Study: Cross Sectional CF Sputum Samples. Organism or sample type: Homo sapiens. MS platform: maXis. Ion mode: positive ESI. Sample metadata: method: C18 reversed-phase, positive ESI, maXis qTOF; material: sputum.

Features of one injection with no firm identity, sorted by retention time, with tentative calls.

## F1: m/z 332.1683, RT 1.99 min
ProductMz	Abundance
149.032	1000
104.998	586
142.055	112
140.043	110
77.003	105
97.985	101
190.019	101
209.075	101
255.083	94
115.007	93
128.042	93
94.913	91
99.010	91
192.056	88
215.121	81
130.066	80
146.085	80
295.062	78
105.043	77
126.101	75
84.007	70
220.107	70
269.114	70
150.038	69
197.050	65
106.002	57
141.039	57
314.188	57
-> Fragments with one fitting formula: 130.066 C9H8N+, 84.007 C3H2NO2+.

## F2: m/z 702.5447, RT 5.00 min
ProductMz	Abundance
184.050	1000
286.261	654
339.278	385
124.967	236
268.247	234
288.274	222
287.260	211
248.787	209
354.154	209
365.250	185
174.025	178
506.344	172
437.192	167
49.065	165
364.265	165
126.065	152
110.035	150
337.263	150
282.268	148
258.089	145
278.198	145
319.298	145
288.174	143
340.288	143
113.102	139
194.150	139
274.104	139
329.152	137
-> Best ion formula, uncertain: C39H77NO7P+. A better scan would help confirm this.

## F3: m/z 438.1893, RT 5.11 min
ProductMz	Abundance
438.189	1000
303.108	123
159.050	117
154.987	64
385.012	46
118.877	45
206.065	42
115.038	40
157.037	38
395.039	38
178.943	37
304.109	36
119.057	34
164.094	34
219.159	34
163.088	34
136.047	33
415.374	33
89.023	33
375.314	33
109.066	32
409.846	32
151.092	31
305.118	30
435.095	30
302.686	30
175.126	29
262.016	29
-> Fragments with one fitting formula: 115.038 C5H7O3+, 89.023 C3H5O3+.

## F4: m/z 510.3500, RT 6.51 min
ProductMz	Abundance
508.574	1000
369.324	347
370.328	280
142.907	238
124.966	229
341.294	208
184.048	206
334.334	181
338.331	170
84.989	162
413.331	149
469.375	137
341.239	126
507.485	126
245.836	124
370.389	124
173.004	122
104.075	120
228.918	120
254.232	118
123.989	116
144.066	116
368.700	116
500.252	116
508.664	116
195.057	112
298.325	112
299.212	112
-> Fragments with one fitting formula: 144.066 C6H10NO3+.

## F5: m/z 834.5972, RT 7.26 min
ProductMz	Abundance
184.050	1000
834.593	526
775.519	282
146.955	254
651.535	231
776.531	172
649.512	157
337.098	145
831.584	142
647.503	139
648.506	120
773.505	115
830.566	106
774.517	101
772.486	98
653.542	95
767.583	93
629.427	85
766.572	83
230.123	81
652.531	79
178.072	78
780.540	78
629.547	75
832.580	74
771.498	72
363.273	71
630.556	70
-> Best ion formula, uncertain: C46H86NNaO8P+. Likely class: Glycerophospholipids.
Assigned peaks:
834.593: C46H86NNaO8P+ precursor
776.531: C43H78NaO8P+•
775.519: C43H77NaO8P+ (C3H9N lost)
648.506: C37H72NNaO4P+
178.072: C6H12NO5+
